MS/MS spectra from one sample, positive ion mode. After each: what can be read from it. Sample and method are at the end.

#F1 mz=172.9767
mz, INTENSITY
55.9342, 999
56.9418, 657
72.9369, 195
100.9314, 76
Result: Reads as inorganic or metal-containing ion. Retention time: 78 s.

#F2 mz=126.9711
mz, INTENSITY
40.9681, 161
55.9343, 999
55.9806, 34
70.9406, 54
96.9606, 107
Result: Ion formula probably C3H5Cl2O+. A better scan would help confirm this. Some main peaks are unassigned, so the spectrum may be mixed. Retention time: 78 s.

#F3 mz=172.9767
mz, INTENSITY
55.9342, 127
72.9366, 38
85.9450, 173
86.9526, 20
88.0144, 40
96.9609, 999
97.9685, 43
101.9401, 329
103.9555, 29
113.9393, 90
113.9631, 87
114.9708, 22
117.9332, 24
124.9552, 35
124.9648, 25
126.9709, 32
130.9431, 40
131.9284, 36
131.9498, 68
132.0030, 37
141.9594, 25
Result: Reads as inorganic or metal-containing ion. Retention time: 79 s.

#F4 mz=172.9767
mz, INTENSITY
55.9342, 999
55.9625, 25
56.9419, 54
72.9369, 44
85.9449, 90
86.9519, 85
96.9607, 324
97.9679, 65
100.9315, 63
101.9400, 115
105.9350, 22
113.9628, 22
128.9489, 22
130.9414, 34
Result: Reads as inorganic or metal-containing ion. Retention time: 79 s.

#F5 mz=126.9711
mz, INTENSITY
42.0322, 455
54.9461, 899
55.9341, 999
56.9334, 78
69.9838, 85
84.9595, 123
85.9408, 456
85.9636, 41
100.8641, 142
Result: Reads as inorganic or metal-containing ion. Retention time: 80 s.

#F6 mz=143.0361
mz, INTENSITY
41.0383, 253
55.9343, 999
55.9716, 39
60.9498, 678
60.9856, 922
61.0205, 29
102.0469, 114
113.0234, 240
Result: By mass alone: 41.0383 C3H5+. Retention time: 80 s.

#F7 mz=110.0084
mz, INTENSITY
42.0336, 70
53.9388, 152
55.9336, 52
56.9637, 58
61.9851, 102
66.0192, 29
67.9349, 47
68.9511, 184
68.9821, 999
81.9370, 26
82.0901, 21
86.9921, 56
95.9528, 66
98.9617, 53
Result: Reads as inorganic or metal-containing ion. Retention time: 81 s.

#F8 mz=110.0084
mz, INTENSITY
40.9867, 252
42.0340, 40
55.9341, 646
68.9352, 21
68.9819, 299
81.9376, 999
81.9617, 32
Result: Reads as inorganic or metal-containing ion. Retention time: 81 s.

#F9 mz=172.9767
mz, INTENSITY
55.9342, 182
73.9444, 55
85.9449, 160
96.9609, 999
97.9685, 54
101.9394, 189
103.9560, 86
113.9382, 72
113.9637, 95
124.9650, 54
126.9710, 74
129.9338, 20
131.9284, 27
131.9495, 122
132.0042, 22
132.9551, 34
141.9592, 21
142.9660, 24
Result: Reads as inorganic or metal-containing ion. Retention time: 81 s.

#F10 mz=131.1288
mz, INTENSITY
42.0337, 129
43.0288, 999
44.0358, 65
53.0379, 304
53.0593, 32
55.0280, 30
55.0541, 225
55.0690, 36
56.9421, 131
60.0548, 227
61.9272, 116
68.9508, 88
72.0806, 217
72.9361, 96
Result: [M+H]+ of C5H14N4, probably Agmatine, N=C(N)NCCCCN. Class: Organonitrogen compounds. Retention time: 82 s.
Annotated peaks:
  42.0337: C2H4N+ loss of C3H11N3
  72.0806: C4H10N+ (piece *CCCCN)
Chance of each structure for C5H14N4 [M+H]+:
  Agmatine, N=C(N)NCCCCN: 0.87
  none of these: 0.13

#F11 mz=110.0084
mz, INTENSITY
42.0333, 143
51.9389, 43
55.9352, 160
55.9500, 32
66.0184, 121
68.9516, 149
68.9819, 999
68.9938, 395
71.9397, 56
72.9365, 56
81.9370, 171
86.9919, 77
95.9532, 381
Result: Ion formula probably CH4NO5+. Some main peaks are unassigned, so the spectrum may be mixed. Retention time: 82 s.

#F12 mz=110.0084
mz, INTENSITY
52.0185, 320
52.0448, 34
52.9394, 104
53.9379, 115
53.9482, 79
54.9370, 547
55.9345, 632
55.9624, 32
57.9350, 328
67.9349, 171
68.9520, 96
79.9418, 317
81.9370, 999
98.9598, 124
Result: Reads as inorganic or metal-containing ion. Retention time: 83 s.

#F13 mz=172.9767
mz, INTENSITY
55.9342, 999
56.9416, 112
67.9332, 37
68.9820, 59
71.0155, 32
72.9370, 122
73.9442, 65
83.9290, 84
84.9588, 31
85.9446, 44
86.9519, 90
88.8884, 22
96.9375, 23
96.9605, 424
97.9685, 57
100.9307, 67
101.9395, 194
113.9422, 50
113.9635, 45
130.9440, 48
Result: Reads as inorganic or metal-containing ion. Retention time: 84 s.

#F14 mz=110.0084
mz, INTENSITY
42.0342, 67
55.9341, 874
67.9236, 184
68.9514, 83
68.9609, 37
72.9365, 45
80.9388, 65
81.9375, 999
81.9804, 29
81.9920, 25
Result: Reads as inorganic or metal-containing ion. Retention time: 85 s.

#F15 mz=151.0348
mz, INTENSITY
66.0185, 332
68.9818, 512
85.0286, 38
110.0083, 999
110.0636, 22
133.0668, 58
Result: Ion formula probably C3H7N2O5+. This ion alone may not settle the call. Retention time: 85 s.
Annotated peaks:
  110.0083: CH4NO5+ loss of C2H3N

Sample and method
Species: Aspergillus section Flavi
Instrument: Agilent Quadrupole Time-of-Flight LC/MS
Medium: Czapek yeast agar (CYA)
Material: agar culture plugs
Time: 7 days
Extract: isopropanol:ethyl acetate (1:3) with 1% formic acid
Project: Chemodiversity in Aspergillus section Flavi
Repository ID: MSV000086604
